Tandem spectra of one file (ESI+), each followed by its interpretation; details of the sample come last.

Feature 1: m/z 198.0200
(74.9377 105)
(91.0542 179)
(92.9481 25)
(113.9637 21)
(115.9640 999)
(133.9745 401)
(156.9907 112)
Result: Likely inorganic or metal-containing ion. Confidence 0.80. tR 8.9 min.

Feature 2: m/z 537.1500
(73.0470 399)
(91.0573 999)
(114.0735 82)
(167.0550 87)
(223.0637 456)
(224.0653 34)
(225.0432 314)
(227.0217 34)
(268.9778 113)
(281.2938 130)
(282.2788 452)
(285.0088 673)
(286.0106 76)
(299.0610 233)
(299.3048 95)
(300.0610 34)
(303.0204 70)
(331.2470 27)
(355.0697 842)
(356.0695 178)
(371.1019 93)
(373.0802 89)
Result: Likely siloxane background ion. Confidence 0.95. tR 8.8 min.

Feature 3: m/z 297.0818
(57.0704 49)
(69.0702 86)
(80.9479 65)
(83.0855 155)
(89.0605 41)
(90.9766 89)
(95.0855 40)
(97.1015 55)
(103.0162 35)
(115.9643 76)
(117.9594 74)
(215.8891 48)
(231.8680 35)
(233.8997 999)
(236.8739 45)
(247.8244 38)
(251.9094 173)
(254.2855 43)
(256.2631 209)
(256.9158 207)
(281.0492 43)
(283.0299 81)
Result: Likely metal adduct ion. This scan alone may not settle the call. Confidence 0.71. tR 8.8 min.

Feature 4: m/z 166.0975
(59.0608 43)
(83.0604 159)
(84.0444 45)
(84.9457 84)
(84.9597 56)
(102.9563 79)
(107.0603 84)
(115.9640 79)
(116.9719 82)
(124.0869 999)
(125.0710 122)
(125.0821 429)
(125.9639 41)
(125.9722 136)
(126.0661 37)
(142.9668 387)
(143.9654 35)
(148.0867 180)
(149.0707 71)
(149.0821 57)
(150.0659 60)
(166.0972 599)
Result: C8H12N3O+; most likely C8H11N3O as [M+H]+. No structure assigned. Confidence 0.80. tR 9.0 min.
Peak formulas, by exact mass: 59.0608 = C2H7N2+ | 83.0604 = C4H7N2+ (loss of C4H5NO) | 84.0444 = C4H6NO+ (loss of C4H6N2) | 107.0603 = C6H7N2+ (loss of C2H5NO) | 124.0869 = C6H10N3+ (loss of C2H2O) | 125.0710 = C6H9N2O+ (loss of C2H3N) | 148.0867 = C8H10N3+ (loss of H2O) | 149.0707 = C8H9N2O+ (loss of NH3) | 150.0659 = C7H8N3O+ (loss of CH4) | 166.0972 = precursor

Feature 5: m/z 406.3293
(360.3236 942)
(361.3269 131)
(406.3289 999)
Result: Best ion formula, uncertain: C23H45NNaO3+. Confidence 0.71. tR 9.0 min.
Peak formulas, by exact mass: 360.3236 = C22H43NNaO+ (loss of CH2O2) | 406.3289 = precursor
Ranked candidates for C23H45NO3 [M+Na]+: 11-(dodecanoylamino)undecanoic acid, CCCCCCCCCCCC(=O)NCCCCCCCCCCC(=O)O: 8% | Serinolamide A, CCCCCCCCCCCCCC=CCCC(=O)N(C)C(CO)COC: 4% | none of these: 88%

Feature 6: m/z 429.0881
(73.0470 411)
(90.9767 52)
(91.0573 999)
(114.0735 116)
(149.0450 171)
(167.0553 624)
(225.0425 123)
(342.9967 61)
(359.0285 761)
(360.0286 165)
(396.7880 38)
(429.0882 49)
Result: Likely siloxane background ion. Confidence 0.95. tR 8.9 min.

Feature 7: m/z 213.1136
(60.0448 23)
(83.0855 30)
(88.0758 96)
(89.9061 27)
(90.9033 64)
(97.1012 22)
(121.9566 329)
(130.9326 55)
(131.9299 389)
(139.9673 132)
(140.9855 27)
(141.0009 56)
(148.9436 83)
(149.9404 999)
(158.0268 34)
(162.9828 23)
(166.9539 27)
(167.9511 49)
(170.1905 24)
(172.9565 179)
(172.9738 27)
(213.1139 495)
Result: Likely inorganic or metal-containing ion. This scan alone may not settle the call. Confidence 0.78. tR 8.9 min.

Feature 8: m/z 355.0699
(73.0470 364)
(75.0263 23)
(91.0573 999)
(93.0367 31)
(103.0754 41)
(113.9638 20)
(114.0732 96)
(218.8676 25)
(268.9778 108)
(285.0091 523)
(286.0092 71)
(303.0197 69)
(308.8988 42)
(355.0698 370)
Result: Likely siloxane background ion. Confidence 0.95. tR 8.8 min.

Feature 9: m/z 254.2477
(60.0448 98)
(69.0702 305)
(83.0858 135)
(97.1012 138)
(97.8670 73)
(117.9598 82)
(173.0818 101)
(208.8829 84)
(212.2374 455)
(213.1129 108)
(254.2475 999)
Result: C16H32NO+; most likely C16H31NO as [M+H]+. No structure assigned. Confidence 0.85. tR 9.0 min.
Peak formulas, by exact mass: 60.0448 = C2H6NO+ | 69.0702 = C5H9+ | 83.0858 = C6H11+ | 97.1012 = C7H13+ | 212.2374 = C14H30N+ (loss of C2H2O) | 254.2475 = precursor
Ranked candidates for C16H31NO [M+H]+: N-(2-cyclohexyl-2-propylpentyl)acetamide, CCCC(CCC)(CNC(C)=O)C1CCCCC1: 12% | none of these: 88%

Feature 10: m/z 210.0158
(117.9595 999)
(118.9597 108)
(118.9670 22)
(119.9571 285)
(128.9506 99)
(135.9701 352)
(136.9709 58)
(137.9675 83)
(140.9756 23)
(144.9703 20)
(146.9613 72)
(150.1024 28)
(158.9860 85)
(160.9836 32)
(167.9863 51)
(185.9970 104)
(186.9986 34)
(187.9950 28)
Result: Likely inorganic or metal-containing ion. Confidence 0.80. tR 8.8 min.

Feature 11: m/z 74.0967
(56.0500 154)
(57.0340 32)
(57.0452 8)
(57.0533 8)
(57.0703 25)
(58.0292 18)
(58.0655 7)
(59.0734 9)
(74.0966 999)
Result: Best ion formula, uncertain: C4H12N+. tR 9.0 min.

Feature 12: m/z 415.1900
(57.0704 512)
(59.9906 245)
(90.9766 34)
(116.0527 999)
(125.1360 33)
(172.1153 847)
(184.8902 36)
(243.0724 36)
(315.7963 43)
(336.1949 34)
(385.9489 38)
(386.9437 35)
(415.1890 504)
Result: Ranked ion formulas (unconfirmed): C19H31N2O6S+ (71% of fragment height). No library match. tR 8.9 min.

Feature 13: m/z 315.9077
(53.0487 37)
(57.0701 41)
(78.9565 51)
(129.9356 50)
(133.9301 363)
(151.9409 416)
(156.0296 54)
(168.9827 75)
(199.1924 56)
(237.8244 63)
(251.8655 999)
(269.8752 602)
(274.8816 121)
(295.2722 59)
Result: Likely inorganic or metal-containing ion. Confidence 0.80. tR 8.9 min.

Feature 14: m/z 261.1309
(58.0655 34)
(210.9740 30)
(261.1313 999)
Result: The ion is C10H22NaO6+. This ion alone may not settle the call. tR 9.0 min.

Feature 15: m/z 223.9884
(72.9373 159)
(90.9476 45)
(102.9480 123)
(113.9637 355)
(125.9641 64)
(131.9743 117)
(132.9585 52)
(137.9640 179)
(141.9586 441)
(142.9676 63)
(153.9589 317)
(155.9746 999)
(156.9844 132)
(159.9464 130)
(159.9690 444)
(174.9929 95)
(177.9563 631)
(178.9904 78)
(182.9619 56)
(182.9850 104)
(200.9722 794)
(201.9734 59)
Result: Likely inorganic or metal-containing ion. Confidence 0.80. tR 8.8 min.

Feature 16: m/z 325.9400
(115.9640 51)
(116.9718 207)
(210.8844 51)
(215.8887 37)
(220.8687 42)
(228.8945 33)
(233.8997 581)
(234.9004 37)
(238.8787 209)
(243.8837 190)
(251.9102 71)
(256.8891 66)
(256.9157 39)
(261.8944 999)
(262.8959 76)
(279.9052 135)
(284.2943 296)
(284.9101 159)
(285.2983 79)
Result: Likely inorganic or metal-containing ion. Confidence 0.80. tR 8.9 min.

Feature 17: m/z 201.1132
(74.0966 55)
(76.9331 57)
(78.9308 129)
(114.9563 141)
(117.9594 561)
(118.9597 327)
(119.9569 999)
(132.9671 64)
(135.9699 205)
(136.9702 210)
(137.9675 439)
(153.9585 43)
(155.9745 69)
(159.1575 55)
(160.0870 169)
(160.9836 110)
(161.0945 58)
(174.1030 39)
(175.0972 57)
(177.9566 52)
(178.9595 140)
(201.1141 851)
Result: Likely inorganic or metal-containing ion. Confidence 0.80. tR 8.9 min.

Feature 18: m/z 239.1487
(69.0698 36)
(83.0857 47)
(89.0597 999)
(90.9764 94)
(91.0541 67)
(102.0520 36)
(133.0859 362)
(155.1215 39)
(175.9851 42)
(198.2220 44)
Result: [M+H]+ of C10H22O6; best candidate, uncertain: pentaethylene glycol, OCCOCCOCCOCCOCCO. Confidence 0.65. tR 9.0 min.
Peak formulas, by exact mass: 83.0857 = C6H11+ | 89.0597 = C4H9O2+ | 91.0541 = C7H7+ | 133.0859 = C6H13O3+
Ranked candidates for C10H22O6 [M+H]+: pentaethylene glycol, OCCOCCOCCOCCOCCO: 65% | none of these: 35%

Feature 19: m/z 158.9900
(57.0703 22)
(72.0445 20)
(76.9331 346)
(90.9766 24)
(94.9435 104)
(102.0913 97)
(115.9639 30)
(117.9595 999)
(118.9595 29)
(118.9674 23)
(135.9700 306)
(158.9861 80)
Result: Likely inorganic or metal-containing ion. Confidence 0.80. tR 8.9 min.

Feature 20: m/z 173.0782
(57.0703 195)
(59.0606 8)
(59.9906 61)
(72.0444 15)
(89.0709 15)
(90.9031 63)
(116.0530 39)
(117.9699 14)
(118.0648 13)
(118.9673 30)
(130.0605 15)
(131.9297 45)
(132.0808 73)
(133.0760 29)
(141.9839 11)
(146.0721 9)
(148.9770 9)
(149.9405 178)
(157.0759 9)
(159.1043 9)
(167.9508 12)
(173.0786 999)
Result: Likely inorganic or metal-containing ion. This scan alone may not settle the call. Confidence 0.78. tR 8.9 min.

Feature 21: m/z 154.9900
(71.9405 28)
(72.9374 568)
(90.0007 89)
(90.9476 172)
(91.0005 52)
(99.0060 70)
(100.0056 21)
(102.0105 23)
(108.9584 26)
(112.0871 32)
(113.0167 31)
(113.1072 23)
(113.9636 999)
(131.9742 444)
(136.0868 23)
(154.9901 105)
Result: Likely inorganic or metal-containing ion. Confidence 0.80. tR 8.9 min.

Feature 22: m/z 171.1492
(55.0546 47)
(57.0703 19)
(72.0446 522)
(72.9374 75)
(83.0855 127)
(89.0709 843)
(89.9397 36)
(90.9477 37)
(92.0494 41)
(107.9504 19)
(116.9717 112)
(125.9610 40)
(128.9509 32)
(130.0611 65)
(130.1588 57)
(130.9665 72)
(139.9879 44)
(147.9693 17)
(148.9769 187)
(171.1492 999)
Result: [M+H]+ of C9H18N2O; best candidate, uncertain: 3-Cyclohexyl-1,1-dimethylurea, CN(C)C(=O)NC1CCCCC1. Confidence 0.58. tR 8.9 min.
Peak formulas, by exact mass: 55.0546 = C4H7+ | 72.0446 = C3H6NO+ (loss of C6H13N) | 83.0855 = C6H11+ (loss of C3H8N2O) | 89.0709 = C3H9N2O+ (loss of C6H10) | 92.0494 = C6H6N+ (loss of C3H13NO) | 171.1492 = precursor
Ranked candidates for C9H18N2O [M+H]+: 3-Cyclohexyl-1,1-dimethylurea, CN(C)C(=O)NC1CCCCC1: 58% | none of these: 42%

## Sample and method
Source given for the study: food fermentation metagenome
Instrument: Q Exactive
Preparation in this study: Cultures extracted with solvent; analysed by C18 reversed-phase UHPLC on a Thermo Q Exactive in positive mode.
Method: C18 RP-UHPLC positive, Q Exactive
Title: cheese cultures - Jan 2018
